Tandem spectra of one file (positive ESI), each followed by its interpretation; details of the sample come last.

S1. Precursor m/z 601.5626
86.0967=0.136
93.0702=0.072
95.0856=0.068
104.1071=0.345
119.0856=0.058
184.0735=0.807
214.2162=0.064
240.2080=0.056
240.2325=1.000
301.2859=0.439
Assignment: Small ions: 119.0856 C9H11+, 104.1071 C5H14NO+, 95.0856 C7H11+, 93.0702 C7H9+, 86.0967 C5H12N+. No confident formula. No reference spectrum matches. Elutes at 8.2 min.

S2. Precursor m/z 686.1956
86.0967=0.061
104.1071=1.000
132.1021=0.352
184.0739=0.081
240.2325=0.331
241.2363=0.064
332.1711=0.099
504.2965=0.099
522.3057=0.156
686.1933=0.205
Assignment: Small ions: 132.1021 C6H14NO2+, 104.1071 C5H14NO+, 86.0967 C5H12N+. No confident formula. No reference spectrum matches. Elutes at 8.2 min.

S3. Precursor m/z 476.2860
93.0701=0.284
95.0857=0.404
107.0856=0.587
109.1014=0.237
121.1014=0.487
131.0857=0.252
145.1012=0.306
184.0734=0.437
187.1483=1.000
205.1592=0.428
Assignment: Candidate ion formulas, none certain: C23H42NO9+ (100% of fragment height). Top candidate: [M+NH4]+ of C23H38O9. Under C23H42NO9+: assigned ions: 205.1592 C14H21O+, 187.1483 C14H19+, 145.1012 C11H13+, 131.0857 C10H11+, 121.1014 C9H13+, 109.1014 C8H13+, 107.0856 C8H11+, 95.0857 C7H11+, 93.0701 C7H9+. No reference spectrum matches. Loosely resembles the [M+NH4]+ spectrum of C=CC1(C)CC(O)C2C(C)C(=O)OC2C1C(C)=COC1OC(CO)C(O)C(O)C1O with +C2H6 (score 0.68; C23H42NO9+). Elutes at 8.3 min.

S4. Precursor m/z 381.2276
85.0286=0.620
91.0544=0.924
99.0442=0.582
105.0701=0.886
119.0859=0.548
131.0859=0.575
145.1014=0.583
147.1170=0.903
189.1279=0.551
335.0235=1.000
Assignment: Likely formula C21H32O6 ([M+H]+, ion C21H33O6+). Estimated probability 0.80. Elutes at 8.3 min.
Peak formulas, by exact mass: 85.0286 C4H5O2+; 91.0544 C7H7+; 99.0442 C5H7O2+; 105.0701 C8H9+; 119.0859 C9H11+; 131.0859 C10H11+; 145.1014 C11H13+; 147.1170 C11H15+; 189.1279 C13H17O+ loss of C8H16O5

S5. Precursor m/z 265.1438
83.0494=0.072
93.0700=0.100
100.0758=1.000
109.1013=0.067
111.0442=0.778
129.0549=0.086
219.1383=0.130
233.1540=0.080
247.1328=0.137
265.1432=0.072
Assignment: Ion formula C15H21O4+; adduct and structure open. Estimated probability 1.00. Elutes at 8.7 min.
Peak formulas, by exact mass: 83.0494 C5H7O+ loss of C10H14O3; 93.0700 C7H9+ loss of C8H12O4; 109.1013 C8H13+ loss of C7H8O4; 111.0442 C6H7O2+ loss of C9H14O2; 129.0549 C6H9O3+ loss of C9H12O; 219.1383 C14H19O2+ loss of CH2O2; 247.1328 C15H19O3+ loss of H2O; 265.1432 C15H21O4+ precursor

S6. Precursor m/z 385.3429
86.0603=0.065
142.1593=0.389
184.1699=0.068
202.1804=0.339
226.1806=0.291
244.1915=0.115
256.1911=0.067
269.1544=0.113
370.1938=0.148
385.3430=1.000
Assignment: Likely formula C22H44N2O3 ([M+H]+, ion C22H45N2O3+). Estimated probability 0.85. Elutes at 8.9 min.
Peak formulas, by exact mass: 86.0603 C4H8NO+; 142.1593 C9H20N+; 184.1699 C11H22NO+; 202.1804 C11H24NO2+ loss of C11H21NO; 226.1806 C13H24NO2+ loss of C9H21NO; 244.1915 C13H26NO3+ loss of C9H19N; 256.1911 C14H26NO3+ loss of C8H19N; 385.3430 C22H45N2O3+ precursor

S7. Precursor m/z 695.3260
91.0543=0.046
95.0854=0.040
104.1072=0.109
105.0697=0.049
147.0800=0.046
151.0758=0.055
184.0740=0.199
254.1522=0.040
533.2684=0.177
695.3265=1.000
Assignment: Small ions: 151.0758 C9H11O2+, 105.0697 C8H9+, 104.1072 C5H14NO+, 95.0854 C7H11+, 91.0543 C7H7+. No confident formula. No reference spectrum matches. Elutes at 8.9 min.

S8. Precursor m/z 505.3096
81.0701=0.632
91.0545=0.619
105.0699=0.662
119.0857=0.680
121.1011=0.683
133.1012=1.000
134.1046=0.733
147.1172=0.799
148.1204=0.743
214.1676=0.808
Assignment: Small ions: 147.1172 C11H15+, 133.1012 C10H13+, 121.1011 C9H13+, 119.0857 C9H11+, 105.0699 C8H9+, 91.0545 C7H7+, 81.0701 C6H9+. Candidate ion formulas, none certain: C28H45N2O4S+ (85% of fragment height). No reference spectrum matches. Elutes at 9.0 min.

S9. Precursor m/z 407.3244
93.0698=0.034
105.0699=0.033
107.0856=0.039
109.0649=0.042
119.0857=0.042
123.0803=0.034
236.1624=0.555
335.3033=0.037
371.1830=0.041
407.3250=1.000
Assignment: Likely formula C22H44N2O3 ([M+Na]+, ion C22H44N2NaO3+). Another ion of the same compound would help confirm this. Estimated probability 0.86. Elutes at 9.0 min.
Peak formulas, by exact mass: 93.0698 C7H9+; 105.0699 C8H9+; 107.0856 C8H11+; 109.0649 C7H9O+; 119.0857 C9H11+; 123.0803 C8H11O+; 236.1624 C12H23NNaO2+ loss of C10H21NO; 335.3033 C19H40N2NaO+ loss of C3H4O2; 407.3250 C22H44N2NaO3+ precursor

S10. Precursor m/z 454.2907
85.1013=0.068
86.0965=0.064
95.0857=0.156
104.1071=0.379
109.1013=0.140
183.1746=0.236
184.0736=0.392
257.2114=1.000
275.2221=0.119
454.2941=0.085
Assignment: Small ions: 109.1013 C8H13+, 104.1071 C5H14NO+, 95.0857 C7H11+, 86.0965 C5H12N+, 85.1013 C6H13+. No confident formula. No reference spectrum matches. Elutes at 9.1 min.

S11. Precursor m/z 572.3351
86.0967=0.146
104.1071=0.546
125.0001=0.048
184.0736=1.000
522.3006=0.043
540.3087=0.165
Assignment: Ion formula probably C29H51NO8P+. Elutes at 9.1 min.
Peak formulas, by exact mass: 86.0967 C5H12N+; 104.1071 C5H14NO+; 125.0001 C2H6O4P+; 184.0736 C5H15NO4P+; 540.3087 C28H47NO7P+ loss of CH4O

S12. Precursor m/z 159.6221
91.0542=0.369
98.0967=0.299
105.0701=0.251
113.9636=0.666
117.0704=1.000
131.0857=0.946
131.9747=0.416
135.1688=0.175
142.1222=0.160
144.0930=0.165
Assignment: No confident formula. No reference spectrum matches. Elutes at 9.1 min.

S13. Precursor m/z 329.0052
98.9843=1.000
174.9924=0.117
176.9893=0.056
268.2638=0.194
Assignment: Candidate ion formulas, none certain: C6H11N4O8P2+ (76% of fragment height). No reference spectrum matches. Elutes at 9.3 min.

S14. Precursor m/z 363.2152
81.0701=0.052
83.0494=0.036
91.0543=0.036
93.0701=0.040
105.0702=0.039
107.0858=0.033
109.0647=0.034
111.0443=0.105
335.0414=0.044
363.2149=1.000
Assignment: Small ions: 111.0443 C6H7O2+, 109.0647 C7H9O+, 107.0858 C8H11+, 105.0702 C8H9+, 93.0701 C7H9+, 91.0543 C7H7+, 83.0494 C5H7O+, 81.0701 C6H9+. No confident formula. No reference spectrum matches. Elutes at 9.3 min.

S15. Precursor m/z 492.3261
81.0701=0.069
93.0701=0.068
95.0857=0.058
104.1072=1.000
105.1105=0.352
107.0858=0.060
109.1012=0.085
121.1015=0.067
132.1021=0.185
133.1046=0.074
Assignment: Small ions: 132.1021 C6H14NO2+, 121.1015 C9H13+, 109.1012 C8H13+, 107.0858 C8H11+, 104.1072 C5H14NO+, 95.0857 C7H11+, 93.0701 C7H9+, 81.0701 C6H9+. No confident formula. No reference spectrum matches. Elutes at 10.0 min.

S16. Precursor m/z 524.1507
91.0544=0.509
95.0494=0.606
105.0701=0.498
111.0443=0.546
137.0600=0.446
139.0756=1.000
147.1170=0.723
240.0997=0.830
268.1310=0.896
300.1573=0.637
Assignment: Small ions: 147.1170 C11H15+, 139.0756 C8H11O2+, 137.0600 C8H9O2+, 111.0443 C6H7O2+, 105.0701 C8H9+, 95.0494 C6H7O+, 91.0544 C7H7+. No confident formula. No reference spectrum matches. Elutes at 10.0 min.

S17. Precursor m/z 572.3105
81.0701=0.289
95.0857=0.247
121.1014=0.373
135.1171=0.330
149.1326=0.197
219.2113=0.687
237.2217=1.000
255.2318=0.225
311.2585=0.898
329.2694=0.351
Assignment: Probably SQMG 16:1, C25H46O11S, as [M+NH4]+. Estimated probability 0.78. Elutes at 10.3 min.
Peak formulas, by exact mass: 81.0701 C6H9+; 95.0857 C7H11+; 121.1014 C9H13+; 135.1171 C10H15+; 149.1326 C11H17+; 219.2113 C16H27+; 237.2217 C16H29O+; 255.2318 C16H31O2+; 311.2585 C19H35O3+; 329.2694 C19H37O4+

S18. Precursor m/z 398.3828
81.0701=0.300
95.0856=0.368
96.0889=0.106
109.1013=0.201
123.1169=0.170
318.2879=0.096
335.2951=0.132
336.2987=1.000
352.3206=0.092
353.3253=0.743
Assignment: Mass differences fit C2H7N to 353.3253. Small ions: 123.1169 C9H15+, 109.1013 C8H13+, 95.0856 C7H11+, 81.0701 C6H9+. No confident formula. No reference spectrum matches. Elutes at 10.9 min.

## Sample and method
Source given for the study: Ocean Environmental Samples
Acquired on: Q Exactive
This injection: method: Q Exactive
Dataset: 220420 EcoHABMBARI0421 EnvMetabOrbi
Tags: Ocean
